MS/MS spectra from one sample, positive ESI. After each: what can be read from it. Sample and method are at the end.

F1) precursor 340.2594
64.989 | 2%
69.070 | 22% = C5H9+
79.054 | 8% = C6H7+
96.081 | 50% = C6H10N+
97.064 | 4% = C6H9O+
113.107 | 27% = C6H13N2+
114.091 | 59% = C6H12NO+
120.081 | 2%
140.949 | 2%
158.004 | 2%
209.165 | 44% = C12H21N2O+
226.190 | 7% = C12H24N3O+
227.175 | 18% = C12H23N2O2+
228.158 | 3% = C12H22NO3+
322.212 | 4%
322.249 | 58% = C18H32N3O2+
322.287 | 3%
340.259 | 100% = C18H34N3O3+ precursor
Call: [M+H]+ of C18H33N3O3, probably O=C1CCCCCNC(=O)CCCCCNC(=O)CCCCCN1. Class: Lactams. Estimated probability 0.75. It comes off at 3.9 min.
Structure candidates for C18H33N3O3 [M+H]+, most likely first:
- O=C1CCCCCNC(=O)CCCCCNC(=O)CCCCCN1 (0.75)
- none of these (0.25)

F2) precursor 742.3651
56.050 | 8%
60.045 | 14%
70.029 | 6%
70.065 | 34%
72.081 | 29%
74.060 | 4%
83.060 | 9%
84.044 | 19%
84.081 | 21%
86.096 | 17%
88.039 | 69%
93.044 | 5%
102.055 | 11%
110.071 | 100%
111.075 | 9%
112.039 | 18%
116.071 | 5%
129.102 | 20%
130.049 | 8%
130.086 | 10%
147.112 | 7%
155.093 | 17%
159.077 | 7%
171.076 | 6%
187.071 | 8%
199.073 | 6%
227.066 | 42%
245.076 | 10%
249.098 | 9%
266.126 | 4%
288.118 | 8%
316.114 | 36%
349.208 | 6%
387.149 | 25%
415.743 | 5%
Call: Fragments with one fitting formula: 171.076 C7H11N2O3+, 159.077 C6H11N2O3+, 155.093 C6H11N4O+, 147.112 C6H15N2O2+, 130.086 C6H12NO2+, 130.049 C5H8NO3+, 129.102 C6H13N2O+, 116.071 C5H10NO2+, 112.039 C5H6NO2+, 110.071 C5H8N3+, 102.055 C4H8NO2+, 93.044 C5H5N2+, 88.039 C3H6NO2+, 86.096 C5H12N+, 84.081 C5H10N+, 84.044 C4H6NO+, 83.060 C4H7N2+, 72.081 C4H10N+, 70.065 C4H8N+, 70.029 C3H4NO+, 60.045 C2H6NO+, 56.050 C3H6N+. Possible markers: 110.071 (histidine immonium), 86.096 (leucine or isoleucine immonium), 84.081 (lysine or pipecolate immonium). Formula candidates: C40H53N3NaO9+ 0.13. It comes off at 3.7 min.

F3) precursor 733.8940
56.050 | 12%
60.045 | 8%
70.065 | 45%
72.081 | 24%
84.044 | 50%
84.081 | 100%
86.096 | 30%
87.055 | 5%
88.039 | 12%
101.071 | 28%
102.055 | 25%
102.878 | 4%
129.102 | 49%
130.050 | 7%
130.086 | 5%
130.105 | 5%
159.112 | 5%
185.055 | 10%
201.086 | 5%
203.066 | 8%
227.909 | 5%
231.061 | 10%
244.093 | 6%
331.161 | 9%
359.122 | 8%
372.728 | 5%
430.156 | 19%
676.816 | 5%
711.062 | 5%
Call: Fragments with one fitting formula: 159.112 C7H15N2O2+, 130.086 C6H12NO2+, 130.050 C5H8NO3+, 129.102 C6H13N2O+, 102.055 C4H8NO2+, 101.071 C4H9N2O+, 88.039 C3H6NO2+, 86.096 C5H12N+, 84.081 C5H10N+, 84.044 C4H6NO+, 72.081 C4H10N+, 70.065 C4H8N+, 60.045 C2H6NO+, 56.050 C3H6N+. Possible markers: 86.096 (leucine or isoleucine immonium), 84.081 (lysine or pipecolate immonium), 84.044 (glutamate or glutamine fragment). It comes off at 3.6 min.

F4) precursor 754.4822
70.065 | 100% = C4H8N+
72.081 | 17% = C4H10N+
83.060 | 3%
84.044 | 14% = C4H6NO+
84.081 | 13% = C5H10N+
86.096 | 14% = C5H12N+
91.061 | 3%
96.051 | 2%
101.071 | 15% = C4H9N2O+
111.140 | 2%
115.086 | 3%
118.049 | 2%
129.102 | 8% = C6H13N2O+
130.086 | 7% = C6H12NO2+
136.824 | 2%
141.102 | 3%
143.118 | 3%
147.112 | 5% = C6H15N2O2+
169.097 | 4%
171.114 | 4% = C8H15N2O2+
182.129 | 4%
183.113 | 6% = C9H15N2O2+
183.149 | 25% = C10H19N2O+
200.139 | 4%
211.143 | 15% = C11H19N2O2+
228.171 | 3%
241.129 | 3%
242.148 | 3%
268.064 | 3%
339.202 | 9%
357.211 | 4% = C15H33O9+
584.373 | 8% = C22H50N9O9+
754.481 | 52% = C35H64N9O9+ precursor
Call: Likely formula C35H63N9O9 ([M+H]+, ion C35H64N9O9+). Class: Polypeptides. Estimated probability 0.82. It comes off at 3.6 min.

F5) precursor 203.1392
86.096 | 100% = C5H12N+
143.118 | 29% = C7H15N2O+
146.117 | 35% = C7H16NO2+
171.113 | 3%
203.139 | 3% = C9H19N2O3+ precursor
Call: [M+H]+ of C9H18N2O3; a weak lead is methyl (2S)-2-[(2-aminoacetyl)amino]-4-methylpentanoate, COC(=O)C(CC(C)C)NC(=O)CN or something close to it. Class: Carboxylic acids and derivatives. Estimated probability 0.66. It comes off at 3.7 min.
Structure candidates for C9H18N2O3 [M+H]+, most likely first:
- methyl (2S)-2-[(2-aminoacetyl)amino]-4-methylpentanoate, COC(=O)C(CC(C)C)NC(=O)CN (0.66)
- methyl (2S,3S)-2-[(2-aminoacetyl)amino]-3-methylpentanoate, CCC(C)C(NC(=O)CN)C(=O)OC (0.03)
- none of these (0.31)

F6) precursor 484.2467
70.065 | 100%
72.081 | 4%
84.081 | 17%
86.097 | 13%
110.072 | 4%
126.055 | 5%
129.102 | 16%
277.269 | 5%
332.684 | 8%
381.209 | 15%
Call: Fragments with one fitting formula: 129.102 C6H13N2O+, 126.055 C6H8NO2+, 86.097 C5H12N+, 84.081 C5H10N+, 70.065 C4H8N+. Possible markers: 84.081 (lysine or pipecolate immonium), 70.065 (proline immonium). Formula candidates: C23H38N3O6S+ 0.22. It comes off at 3.8 min.

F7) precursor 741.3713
56.050 | 9% = C3H6N+
70.065 | 22% = C4H8N+
72.081 | 14% = C4H10N+
82.887 | 4%
83.060 | 9% = C4H7N2+
84.044 | 9% = C4H6NO+
84.081 | 6% = C5H10N+
86.096 | 5% = C5H12N+
93.045 | 6% = C5H5N2+
104.053 | 7% = C4H10NS+
110.071 | 100% = C5H8N3+
123.055 | 6% = C6H7N2O+
129.102 | 3%
150.845 | 3%
155.093 | 25% = C6H11N4O+
162.870 | 3%
168.078 | 4%
176.082 | 4% = C9H10N3O+
186.086 | 4% = C7H12N3O3+
186.827 | 3%
221.104 | 7%
249.098 | 13%
260.114 | 5%
266.124 | 23% = C11H16N5O3+
288.110 | 6%
305.135 | 4%
346.083 | 4%
422.214 | 11%
553.254 | 7%
652.326 | 8%
741.368 | 28% = C31H53N10O9S+ precursor
Call: Likely formula C31H52N10O9S ([M+H]+, ion C31H53N10O9S+). Class: Carboxylic acids and derivatives. Estimated probability 0.79. It comes off at 3.7 min.

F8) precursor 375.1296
57.034 | 15% = C3H5O+
60.044 | 6% = C2H6NO+
69.034 | 13% = C4H5O+
71.013 | 6% = C3H3O2+
72.081 | 23% = C4H10N+
73.028 | 16% = C3H5O2+
85.028 | 21% = C4H5O2+
86.096 | 21% = C5H12N+
97.028 | 25% = C5H5O2+
101.937 | 5%
115.039 | 12% = C5H7O3+
129.102 | 7% = C6H13N2O+
132.102 | 7%
172.087 | 32% = C10H10N3+
197.092 | 6% = C9H13N2O3+
198.066 | 6% = C11H8N3O+
214.098 | 9% = C12H12N3O+
216.076 | 15% = C11H10N3O2+
219.133 | 12%
243.087 | 63% = C12H11N4O2+
256.941 | 6%
285.097 | 19% = C14H13N4O3+
357.118 | 23% = C17H17N4O5+
375.129 | 100% = C17H19N4O6+ precursor
Call: Likely formula C17H18N4O6 ([M+H]+, ion C17H19N4O6+). Class: Pteridines and derivatives. Estimated probability 0.96. It comes off at 3.8 min.
Structure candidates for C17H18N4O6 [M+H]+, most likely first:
- Vitamin B2 aldehyde, Cc1cc2nc3c(=O)[nH]c(=O)nc-3n(CC(O)C(O)C(O)C=O)c2cc1C (0.30)
- Cc1cc2nc3c(=O)[nH]c(=O)nc-3n(CC3OC(O)C(O)C3O)c2cc1C (0.08)
- none of these (0.62)

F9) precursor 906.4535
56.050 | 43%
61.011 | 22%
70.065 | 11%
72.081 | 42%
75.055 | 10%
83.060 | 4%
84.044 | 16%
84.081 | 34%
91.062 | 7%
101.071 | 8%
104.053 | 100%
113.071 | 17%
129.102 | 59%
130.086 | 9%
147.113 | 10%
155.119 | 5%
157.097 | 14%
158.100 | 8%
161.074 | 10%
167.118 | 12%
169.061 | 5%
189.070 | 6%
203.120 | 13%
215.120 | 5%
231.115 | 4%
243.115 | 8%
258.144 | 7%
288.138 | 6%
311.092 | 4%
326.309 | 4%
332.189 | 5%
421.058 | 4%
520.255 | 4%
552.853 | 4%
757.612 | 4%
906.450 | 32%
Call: Fragments with one fitting formula: 167.118 C9H15N2O+, 157.097 C7H13N2O2+, 147.113 C6H15N2O2+, 130.086 C6H12NO2+, 129.102 C6H13N2O+, 113.071 C5H9N2O+, 101.071 C4H9N2O+, 84.081 C5H10N+, 84.044 C4H6NO+, 75.055 C2H7N2O+, 72.081 C4H10N+, 70.065 C4H8N+, 56.050 C3H6N+. Possible markers: 84.081 (lysine or pipecolate immonium), 84.044 (glutamate or glutamine fragment). It comes off at 3.6 min.

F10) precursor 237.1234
115.964 | 4%
120.081 | 100% = C8H10N+
121.065 | 3%
157.126 | 2%
177.102 | 19% = C10H13N2O+
180.102 | 35% = C10H14NO2+
237.124 | 3% = C12H17N2O3+ precursor
Call: Likely methyl (2S)-2-[(2-aminoacetyl)amino]-3-phenylpropanoate, COC(=O)C(Cc1ccccc1)NC(=O)CN or a close isomer (C12H16N2O3, [M+H]+). Class: Carboxylic acids and derivatives. Estimated probability 0.74. It comes off at 3.8 min.
Structure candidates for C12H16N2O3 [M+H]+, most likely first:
- methyl (2S)-2-[(2-aminoacetyl)amino]-3-phenylpropanoate, COC(=O)C(Cc1ccccc1)NC(=O)CN (0.74)
- none of these (0.26)

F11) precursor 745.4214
56.083 | 3%
60.044 | 4%
69.070 | 7% = C5H9+
70.065 | 54% = C4H8N+
72.081 | 8% = C4H10N+
84.044 | 9% = C4H6NO+
84.081 | 13% = C5H10N+
86.096 | 100% = C5H12N+
87.056 | 3%
89.090 | 3%
91.062 | 5%
103.074 | 3%
112.087 | 10% = C5H10N3+
115.087 | 8% = C5H11N2O+
129.102 | 11% = C6H13N2O+
147.076 | 3%
173.128 | 4% = C8H17N2O2+
211.155 | 4% = C10H19N4O+
253.165 | 13%
458.794 | 3%
745.420 | 64% = C31H57N10O11+ precursor
Call: Best ion formula, uncertain: C31H57N10O11+. Estimated probability 0.57. It comes off at 3.7 min.

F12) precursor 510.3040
56.050 | 3%
58.934 | 2%
70.065 | 11% = C4H8N+
83.060 | 8% = C4H7N2+
84.044 | 5% = C4H6NO+
84.081 | 5% = C5H10N+
86.096 | 24% = C5H12N+
93.045 | 6% = C5H5N2+
95.060 | 7% = C5H7N2+
110.071 | 100% = C5H8N3+
129.102 | 3%
131.119 | 3%
138.067 | 5% = C6H8N3O+
162.899 | 2%
178.134 | 19% = C10H16N3+
223.155 | 23% = C11H19N4O+
242.150 | 5% = C11H20N3O3+
251.150 | 35% = C12H19N4O2+
260.160 | 4%
361.197 | 5% = C17H25N6O3+
379.208 | 4% = C17H27N6O4+
390.847 | 3%
490.509 | 3%
510.302 | 35% = C23H40N7O6+ precursor
Call: Likely formula C23H39N7O6 ([M+H]+, ion C23H40N7O6+). Estimated probability 0.74. It comes off at 3.8 min.

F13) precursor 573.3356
56.050 | 10% = C3H6N+
58.005 | 4%
60.056 | 3%
69.070 | 4% = C5H9+
70.065 | 67% = C4H8N+
72.081 | 29% = C4H10N+
74.060 | 10% = C3H8NO+
84.044 | 20% = C4H6NO+
84.081 | 48% = C5H10N+
86.096 | 100% = C5H12N+
100.050 | 5% = C3H6N3O+
101.071 | 6% = C4H9N2O+
102.055 | 9% = C4H8NO2+
104.053 | 11%
112.087 | 7% = C5H10N3+
114.055 | 10% = C5H8NO2+
115.086 | 8% = C5H11N2O+
116.071 | 8% = C5H10NO2+
120.081 | 4% = C8H10N+
129.102 | 20% = C6H13N2O+
130.086 | 5% = C6H12NO2+
146.063 | 4%
158.092 | 6% = C6H12N3O2+
175.118 | 8% = C6H15N4O2+
185.091 | 7%
273.159 | 4%
366.772 | 4%
374.242 | 5%
573.335 | 96% = C24H45N8O8+ precursor
Call: Best ion formula, uncertain: C24H45N8O8+. Estimated probability 0.64. It comes off at 3.6 min.

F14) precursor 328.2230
70.065 | 100% = C4H8N+
72.081 | 11% = C4H10N+
86.096 | 10% = C5H12N+
116.071 | 4% = C5H10NO2+
169.133 | 12% = C9H17N2O+
183.149 | 7% = C10H19N2O+
197.129 | 10% = C10H17N2O2+
211.143 | 5% = C11H19N2O2+
215.139 | 16% = C10H19N2O3+
229.154 | 10% = C11H21N2O3+
328.224 | 11% = C16H30N3O4+ precursor
Call: [M+H]+ of C16H29N3O4; a weak lead is CCC(C)C(NC(=O)C1CCCN1C(=O)C(N)C(C)C)C(=O)O or something close to it. Estimated probability 0.52. It comes off at 3.8 min.
Structure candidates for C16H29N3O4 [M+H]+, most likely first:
- Ile-Pro-Val, CCC(C)C(N)C(=O)N1CCCC1C(=O)NC(C(=O)O)C(C)C (0.28)
- Leu-Pro-Val, CC(C)CC(N)C(=O)N1CCCC1C(=O)NC(C(=O)O)C(C)C (0.10)
- CCC(C)C(NC(=O)C1CCCN1C(=O)C(N)C(C)C)C(=O)O (0.03)
- none of these (0.59)

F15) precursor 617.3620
60.045 | 5% = C2H6NO+
69.070 | 6% = C5H9+
70.065 | 37% = C4H8N+
72.081 | 15% = C4H10N+
74.060 | 2%
84.081 | 4%
86.096 | 100% = C5H12N+
102.055 | 3%
112.087 | 13% = C5H10N3+
113.071 | 2%
115.086 | 11% = C5H11N2O+
129.102 | 3%
197.128 | 4%
211.155 | 5% = C10H19N4O+
225.123 | 4% = C11H17N2O3+
253.165 | 10%
399.235 | 4% = C17H31N6O5+
617.361 | 66% = C26H49N8O9+ precursor
Call: Likely formula C26H48N8O9 ([M+H]+, ion C26H49N8O9+). Class: Carboxylic acids and derivatives. Estimated probability 0.77. It comes off at 3.8 min.

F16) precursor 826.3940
70.065 | 100% = C4H8N+
84.044 | 25% = C4H6NO+
84.081 | 6% = C5H10N+
86.096 | 5% = C5H12N+
102.055 | 65% = C4H8NO2+
110.071 | 4% = C5H8N3+
112.039 | 16% = C5H6NO2+
129.102 | 6% = C6H13N2O+
130.050 | 27% = C5H8NO3+
141.102 | 34% = C7H13N2O+
169.097 | 43% = C8H13N2O2+
187.107 | 36% = C8H15N2O3+
189.793 | 5%
199.071 | 7% = C8H11N2O4+
240.134 | 44% = C11H18N3O3+
241.081 | 47% = C10H13N2O5+
258.146 | 5% = C12H16N7+
259.092 | 22% = C10H15N2O6+
281.996 | 5%
290.281 | 5% = C15H36N3O2+
311.171 | 7%
330.130 | 45%
401.165 | 67%
425.492 | 5%
426.235 | 32%
495.264 | 5%
569.253 | 11%
640.291 | 9%
Call: Likely formula C35H55N9O14 ([M+H]+, ion C35H56N9O14+). Estimated probability 0.84. It comes off at 3.6 min.
Structure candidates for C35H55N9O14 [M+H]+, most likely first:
- CC(=O)NC(CO)C(=O)NC(CCC(=O)O)C(=O)NC(C)C(=O)NC(C)C(=O)N1CCCC1C(=O)NC(C)C(=O)NC(C)C(=O)N1CCCC1C(=O)NC(C)C(=O)O (in silico) (0.21)
- none of these (0.79)

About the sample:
Organism or sample type: Mus musculus
Instrument: Q Exactive
Genotype: wild type
Extract: 70% methanol
Material: ileum
Dataset: BAAT knockout mouse metabolome
